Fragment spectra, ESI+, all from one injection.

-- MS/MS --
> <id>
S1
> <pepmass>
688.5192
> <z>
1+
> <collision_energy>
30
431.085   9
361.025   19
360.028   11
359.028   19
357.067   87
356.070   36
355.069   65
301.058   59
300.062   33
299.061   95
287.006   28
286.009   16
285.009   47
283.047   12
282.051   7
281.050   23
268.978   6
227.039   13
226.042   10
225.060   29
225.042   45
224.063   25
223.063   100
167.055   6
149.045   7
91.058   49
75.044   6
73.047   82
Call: Fragments with one fitting formula: 149.045 C5H9O5+, 75.044 C3H7O2+. Formula: undetermined. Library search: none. The spectrum may be mixed. Observed at 501 s.

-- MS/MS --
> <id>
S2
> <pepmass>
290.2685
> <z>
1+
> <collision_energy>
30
290.268   100 C16H36NO3+ precursor
242.247   28 C15H32NO+
160.018   6
154.949   7
122.081   8 C4H12NO3+
93.876   6
58.919   6
Call: Tentative composition C16H36NO3+. Observed at 501 s.

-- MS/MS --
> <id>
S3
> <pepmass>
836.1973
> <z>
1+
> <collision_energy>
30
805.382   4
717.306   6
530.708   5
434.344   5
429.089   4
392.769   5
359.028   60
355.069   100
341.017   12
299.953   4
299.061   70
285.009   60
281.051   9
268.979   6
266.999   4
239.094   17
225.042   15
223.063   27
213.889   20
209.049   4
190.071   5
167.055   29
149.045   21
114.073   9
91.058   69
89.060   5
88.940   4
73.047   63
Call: Reads as siloxane background ion. The spectrum may be mixed. Observed at 501 s.

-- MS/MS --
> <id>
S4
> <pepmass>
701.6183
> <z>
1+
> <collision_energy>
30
401.352   19
384.325   100
367.299   5
355.298   14
355.069   1
353.282   2
337.287   1
283.205   1
272.200   1
268.263   1
258.185   1
215.179   2
213.021   4
201.163   3
187.148   3
173.132   3
171.116   1
159.116   2
145.101   4 C11H13+
131.085   12 C10H11+
122.096   4 C8H12N+
120.080   2
117.070   9 C9H9+
105.070   15 C8H9+
97.101   1
95.086   2
Call: Tentative composition C44H81N2O4+. Class: Fatty Acyls. Observed at 501 s.
Chance of each structure for C44H80N2O4 [M+H]+: 0.33 CCCCCCC(O)CCCCCCCCCCC(=O)NCc1cccc(CNC(=O)CCCCCCCCCCC(O)CCCCCC)c1; 0.67 other

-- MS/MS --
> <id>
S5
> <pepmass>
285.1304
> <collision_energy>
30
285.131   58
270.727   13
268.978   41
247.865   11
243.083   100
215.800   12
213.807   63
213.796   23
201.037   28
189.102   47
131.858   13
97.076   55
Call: Precursor loses C3H6 to 243.083. Formula: undetermined. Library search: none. Observed at 502 s.

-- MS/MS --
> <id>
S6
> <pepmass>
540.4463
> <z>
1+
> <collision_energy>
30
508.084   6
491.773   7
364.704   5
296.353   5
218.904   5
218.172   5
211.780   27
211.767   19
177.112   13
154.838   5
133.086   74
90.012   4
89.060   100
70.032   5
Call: Tentative composition C28H62NO8+. This spectrum alone may not be enough to confirm it. Observed at 503 s.
Chance of each structure for C28H58O8 [M+NH4]+: 0.16 Poly THF n7, OCCCCOCCCCOCCCCOCCCCOCCCCOCCCCOCCCCO; 0.84 other

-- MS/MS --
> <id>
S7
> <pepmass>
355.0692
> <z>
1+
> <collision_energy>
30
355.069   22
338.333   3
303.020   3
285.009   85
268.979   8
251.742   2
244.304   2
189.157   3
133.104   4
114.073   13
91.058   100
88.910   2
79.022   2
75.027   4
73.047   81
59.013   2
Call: Reads as siloxane background ion. Observed at 503 s.

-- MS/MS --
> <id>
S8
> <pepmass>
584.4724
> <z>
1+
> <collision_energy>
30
547.457   7
269.880   6
212.022   31
212.009   21
209.970   6
179.041   6
177.112   13 C8H17O4+
139.133   7
133.086   74 C6H13O3+
121.150   6
107.910   6
89.060   100 C4H9O2+
87.044   8 C4H7O2+
71.053   6
61.953   6
59.014   6
58.947   6
Call: Tentative composition C30H66NO9+. This spectrum alone may not be enough to confirm it. Observed at 504 s.
Chance of each structure for C30H62O9 [M+NH4]+: 0.26 CCCCCCCCCCCCCCOCCOCCOCCOCCOCCOCCOCCOCCO; 0.74 other

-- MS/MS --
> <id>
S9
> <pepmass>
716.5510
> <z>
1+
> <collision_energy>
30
699.784   13
491.450   11
488.735   10
388.843   10
304.977   10
197.217   9
177.112   12 C8H17O4+
169.195   10 C12H25+
161.806   9
133.086   78 C6H13O3+
89.060   100 C4H9O2+
87.045   13 C4H7O2+
80.933   9
64.957   13
64.955   9
Call: Tentatively CCCCCCCCCCCCCCOCCOCCOCCOCCOCCOCCOCCOCCOCCOCCOCCO or a related isomer (C36H74O12, [M+NH4]+). Class: Organooxygen compounds. The spectrum may be mixed. Observed at 504 s.
Chance of each structure for C36H74O12 [M+NH4]+: 0.35 CCCCCCCCCCCCCCOCCOCCOCCOCCOCCOCCOCCOCCOCCOCCOCCO; 0.65 other

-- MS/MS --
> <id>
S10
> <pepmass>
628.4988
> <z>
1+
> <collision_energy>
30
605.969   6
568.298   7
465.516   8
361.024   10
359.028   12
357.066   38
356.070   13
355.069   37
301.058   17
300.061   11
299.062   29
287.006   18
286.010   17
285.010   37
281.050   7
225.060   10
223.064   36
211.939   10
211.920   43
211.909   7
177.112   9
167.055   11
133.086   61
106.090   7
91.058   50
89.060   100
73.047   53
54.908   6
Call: Tentative composition C32H70NO10+. The spectrum may be mixed. Observed at 505 s.

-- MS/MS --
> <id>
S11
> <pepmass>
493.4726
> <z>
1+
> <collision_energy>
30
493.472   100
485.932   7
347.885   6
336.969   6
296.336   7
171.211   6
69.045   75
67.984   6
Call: Fragments with one fitting formula: 171.211 C12H27+, 69.045 C3H5N2+. Formula candidates: C31H61N2O2+ 0.34. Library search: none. Observed at 505 s.

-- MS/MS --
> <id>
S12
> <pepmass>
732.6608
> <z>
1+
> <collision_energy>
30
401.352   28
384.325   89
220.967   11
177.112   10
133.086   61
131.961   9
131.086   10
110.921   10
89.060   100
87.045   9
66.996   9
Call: Fragments with one fitting formula: 133.086 C6H13O3+, 131.086 C10H11+, 89.060 C4H9O2+, 87.045 C4H7O2+. Formula: undetermined. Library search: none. Observed at 507 s.

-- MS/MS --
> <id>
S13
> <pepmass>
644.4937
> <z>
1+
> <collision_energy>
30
482.871   8
481.699   8
314.188   8
236.774   7
212.971   7
211.835   26
211.823   41
177.112   8 C8H17O4+
155.096   7
152.043   8
133.086   59 C6H13O3+
89.060   100 C4H9O2+
87.044   12 C4H7O2+
62.031   8
Call: C32H70NO11+; most likely C32H66O11 as [M+NH4]+. No structure assigned. Class: Organooxygen compounds. This scan alone may not settle the call. Observed at 509 s.
Chance of each structure for C32H66O11 [M+NH4]+: 0.30 CCCCCCCCCCCCOCCOCCOCCOCCOCCOCCOCCOCCOCCOCCO; 0.05 CC(C)CC(C)CC(CC(C)C)OCCOCCOCCOCCOCCOCCOCCOCCOCCOCCO; 0.03 CCCCCCCCCCC(C)OCCOCCOCCOCCOCCOCCOCCOCCOCCOCCO (in silico); 0.62 other

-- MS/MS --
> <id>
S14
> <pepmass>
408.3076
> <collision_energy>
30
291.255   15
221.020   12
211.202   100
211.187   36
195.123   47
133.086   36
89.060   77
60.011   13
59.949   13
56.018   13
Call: Fragments with one fitting formula: 133.086 C6H13O3+, 89.060 C4H9O2+. Formula: undetermined. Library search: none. The spectrum may be mixed. Observed at 509 s.

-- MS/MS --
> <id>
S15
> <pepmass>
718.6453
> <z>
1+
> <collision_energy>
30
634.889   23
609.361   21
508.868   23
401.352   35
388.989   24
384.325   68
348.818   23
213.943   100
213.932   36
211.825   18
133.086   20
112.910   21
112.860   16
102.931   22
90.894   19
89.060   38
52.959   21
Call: Fragments with one fitting formula: 133.086 C6H13O3+, 89.060 C4H9O2+. Formula: undetermined. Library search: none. Observed at 510 s.

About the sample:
Acquired on: Thermo Q Exactive HF-X Orbitrap
Study design: Lipidomics of plasma lipoprotein fractions separated by size exclusion chromatography from transgenic mice carrying human PNPLA3 I148M or wild-type PNPLA3. The aim is to compare triglyceride abundance across VLDL fractions to assess VLDL secretion differences.
Method: reversed phase C30, polarity switching
Run type: pooled QC
Sample: chromatography: Reversed phase; Thermo Accucore C30 (150 x 2.1 mm, 2.6 µm); sample source: Plasma VLDL Fraction; sec fraction: QC Pool
Study: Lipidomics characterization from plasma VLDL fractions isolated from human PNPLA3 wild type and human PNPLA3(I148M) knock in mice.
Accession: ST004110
